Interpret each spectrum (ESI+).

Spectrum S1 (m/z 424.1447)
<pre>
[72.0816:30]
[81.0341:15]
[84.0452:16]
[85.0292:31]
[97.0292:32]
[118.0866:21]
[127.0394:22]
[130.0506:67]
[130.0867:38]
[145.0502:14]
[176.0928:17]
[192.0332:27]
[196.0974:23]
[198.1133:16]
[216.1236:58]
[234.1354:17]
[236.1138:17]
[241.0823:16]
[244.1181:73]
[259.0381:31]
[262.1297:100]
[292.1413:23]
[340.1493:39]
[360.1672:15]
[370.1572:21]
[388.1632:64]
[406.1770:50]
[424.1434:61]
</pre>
Fragments with one fitting formula: 145.0502 C6H9O4+, 130.0867 C6H12NO2+, 130.0506 C5H8NO3+, 127.0394 C6H7O3+, 118.0866 C5H12NO2+, 97.0292 C5H5O2+, 85.0292 C4H5O2+, 84.0452 C4H6NO+, 81.0341 C5H5O+, 72.0816 C4H10N+. Commonly read as 84.0452 (glutamate or glutamine fragment), though other structures fit. Elutes at 180 s.

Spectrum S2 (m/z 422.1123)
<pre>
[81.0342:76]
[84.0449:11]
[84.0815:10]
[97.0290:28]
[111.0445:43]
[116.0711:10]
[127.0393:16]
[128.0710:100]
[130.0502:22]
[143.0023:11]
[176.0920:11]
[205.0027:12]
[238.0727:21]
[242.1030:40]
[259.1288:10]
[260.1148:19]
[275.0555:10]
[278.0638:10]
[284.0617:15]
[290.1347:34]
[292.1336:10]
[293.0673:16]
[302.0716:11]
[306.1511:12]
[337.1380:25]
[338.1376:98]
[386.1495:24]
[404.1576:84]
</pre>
Fragments with one fitting formula: 130.0502 C5H8NO3+, 128.0710 C6H10NO2+, 127.0393 C6H7O3+, 116.0711 C5H10NO2+, 111.0445 C6H7O2+, 97.0290 C5H5O2+, 84.0815 C5H10N+, 84.0449 C4H6NO+, 81.0342 C5H5O+. Elutes at 164 s.

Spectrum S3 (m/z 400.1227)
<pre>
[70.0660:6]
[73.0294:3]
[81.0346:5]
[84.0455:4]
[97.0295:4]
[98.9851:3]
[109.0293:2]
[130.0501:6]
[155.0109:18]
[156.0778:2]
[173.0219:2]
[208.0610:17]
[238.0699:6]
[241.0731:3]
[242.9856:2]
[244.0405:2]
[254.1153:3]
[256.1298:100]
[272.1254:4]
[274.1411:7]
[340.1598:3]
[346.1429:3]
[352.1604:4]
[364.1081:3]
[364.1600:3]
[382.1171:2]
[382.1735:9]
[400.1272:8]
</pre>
Fragments with one fitting formula: 130.0501 C5H8NO3+, 70.0660 C4H8N+. Elutes at 180 s.

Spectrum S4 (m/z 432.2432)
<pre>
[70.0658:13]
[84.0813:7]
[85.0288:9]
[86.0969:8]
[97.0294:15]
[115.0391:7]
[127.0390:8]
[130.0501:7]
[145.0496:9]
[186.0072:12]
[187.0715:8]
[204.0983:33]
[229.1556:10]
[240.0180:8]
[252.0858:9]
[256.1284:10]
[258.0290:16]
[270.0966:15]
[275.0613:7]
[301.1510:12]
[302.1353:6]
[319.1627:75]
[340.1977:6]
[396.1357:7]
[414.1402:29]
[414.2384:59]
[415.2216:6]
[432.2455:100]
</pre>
Fragments with one fitting formula: 130.0501 C5H8NO3+, 115.0391 C5H7O3+, 97.0294 C5H5O2+, 86.0969 C5H12N+, 85.0288 C4H5O2+, 84.0813 C5H10N+, 70.0658 C4H8N+. Commonly read as 70.0658 (proline immonium), though other structures fit. Elutes at 168 s.

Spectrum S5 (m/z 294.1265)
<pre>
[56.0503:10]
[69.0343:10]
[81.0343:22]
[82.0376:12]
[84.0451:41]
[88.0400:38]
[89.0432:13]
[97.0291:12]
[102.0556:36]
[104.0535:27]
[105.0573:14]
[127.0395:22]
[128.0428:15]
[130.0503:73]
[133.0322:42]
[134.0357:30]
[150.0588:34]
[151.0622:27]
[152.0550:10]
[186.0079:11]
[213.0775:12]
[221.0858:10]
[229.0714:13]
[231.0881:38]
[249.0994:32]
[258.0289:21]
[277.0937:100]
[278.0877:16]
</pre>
Fragments with one fitting formula: 102.0556 C4H8NO2+, 97.0291 C5H5O2+, 88.0400 C3H6NO2+, 84.0451 C4H6NO+, 81.0343 C5H5O+, 69.0343 C4H5O+, 56.0503 C3H6N+. Commonly read as 84.0451 (glutamate or glutamine fragment), though other structures fit. Elutes at 168 s.

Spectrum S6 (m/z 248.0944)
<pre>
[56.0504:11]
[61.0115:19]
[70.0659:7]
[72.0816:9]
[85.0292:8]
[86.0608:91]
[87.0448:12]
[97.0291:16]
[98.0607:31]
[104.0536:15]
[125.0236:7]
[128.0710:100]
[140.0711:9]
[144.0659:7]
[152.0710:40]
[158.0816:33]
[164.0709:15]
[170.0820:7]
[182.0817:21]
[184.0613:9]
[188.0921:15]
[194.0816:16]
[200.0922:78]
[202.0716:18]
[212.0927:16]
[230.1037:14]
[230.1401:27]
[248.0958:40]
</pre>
Candidate ion formulas, none certain: C10H18NO4S+ (score 0.45, explains 87%). Neutral losses: CH4S to 200.0922. Fragments with one fitting formula: 170.0820 C8H12NO3+, 158.0816 C7H12NO3+, 144.0659 C6H10NO3+, 140.0711 C7H10NO2+, 128.0710 C6H10NO2+, 98.0607 C5H8NO+, 97.0291 C5H5O2+, 87.0448 C4H7O2+, 86.0608 C4H8NO+, 85.0292 C4H5O2+, 72.0816 C4H10N+, 70.0659 C4H8N+, 56.0504 C3H6N+. Elutes at 163 s.

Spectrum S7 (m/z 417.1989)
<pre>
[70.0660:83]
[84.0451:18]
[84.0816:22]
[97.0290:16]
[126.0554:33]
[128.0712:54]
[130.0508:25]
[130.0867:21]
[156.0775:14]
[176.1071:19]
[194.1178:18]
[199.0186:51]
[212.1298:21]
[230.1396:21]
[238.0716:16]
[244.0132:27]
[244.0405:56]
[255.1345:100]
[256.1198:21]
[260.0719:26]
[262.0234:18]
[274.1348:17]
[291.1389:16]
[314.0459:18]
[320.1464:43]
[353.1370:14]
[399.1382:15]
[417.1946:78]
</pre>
Fragments with one fitting formula: 156.0775 C6H10N3O2+, 130.0867 C6H12NO2+, 130.0508 C5H8NO3+, 128.0712 C6H10NO2+, 126.0554 C6H8NO2+, 97.0290 C5H5O2+, 84.0816 C5H10N+, 84.0451 C4H6NO+, 70.0660 C4H8N+. Commonly read as 84.0816 (lysine or pipecolate immonium), 84.0451 (glutamate or glutamine fragment), 70.0660 (proline immonium), though other structures fit. Elutes at 172 s.

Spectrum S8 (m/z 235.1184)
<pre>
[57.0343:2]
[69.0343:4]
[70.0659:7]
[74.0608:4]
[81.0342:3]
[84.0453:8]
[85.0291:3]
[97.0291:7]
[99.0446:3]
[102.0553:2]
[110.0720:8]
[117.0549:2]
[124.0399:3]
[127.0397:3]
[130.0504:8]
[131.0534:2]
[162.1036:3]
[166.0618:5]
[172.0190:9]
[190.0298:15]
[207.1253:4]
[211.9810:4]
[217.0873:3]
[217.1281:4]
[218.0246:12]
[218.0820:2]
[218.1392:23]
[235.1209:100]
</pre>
Neutral losses: CO to 207.1253. Fragments with one fitting formula: 162.1036 C9H12N3+, 124.0399 C6H6NO2+, 117.0549 C5H9O3+, 110.0720 C5H8N3+, 102.0553 C4H8NO2+, 99.0446 C5H7O2+, 85.0291 C4H5O2+, 84.0453 C4H6NO+, 74.0608 C3H8NO+, 70.0659 C4H8N+, 69.0343 C4H5O+, 57.0343 C3H5O+. Commonly read as 110.0720 (histidine immonium), 84.0453 (glutamate or glutamine fragment), 70.0659 (proline immonium), though other structures fit. Elutes at 178 s.

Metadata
Source given for the study: cereal vinegar sediment (food)
MS platform: Q Exactive HF-X
Preparation in this study: 100 mg sediment extracted with 80% methanol containing 2-chlorophenylalanine, bead grinding, ultrasonication, centrifugation, 0.22 um filtration. Vanquish UHPLC, HSS T3 column, Q Exactive HF-X, positive mode, DDA HCD.
Study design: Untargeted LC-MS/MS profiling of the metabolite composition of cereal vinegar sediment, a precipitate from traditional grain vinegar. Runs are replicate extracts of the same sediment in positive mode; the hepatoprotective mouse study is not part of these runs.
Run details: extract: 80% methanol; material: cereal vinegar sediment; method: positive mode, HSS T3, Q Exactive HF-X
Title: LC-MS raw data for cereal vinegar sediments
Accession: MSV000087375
